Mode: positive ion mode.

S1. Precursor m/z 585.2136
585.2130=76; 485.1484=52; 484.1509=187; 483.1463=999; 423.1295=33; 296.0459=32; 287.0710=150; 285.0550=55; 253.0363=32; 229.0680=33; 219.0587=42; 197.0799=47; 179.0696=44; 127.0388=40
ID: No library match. Ranked ion formulas (unconfirmed): C22H37N2O16+ (score 0.22, explains 97%). Eluted at 4.6 min.

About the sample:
Source given for the study: Homo sapiens
Instrument: maXis
Preparation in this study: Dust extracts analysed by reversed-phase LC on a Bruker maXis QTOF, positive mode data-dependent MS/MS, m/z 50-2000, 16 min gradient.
Material: child mattress dust
Health: no asthma
Title: Mattress Dust
MassIVE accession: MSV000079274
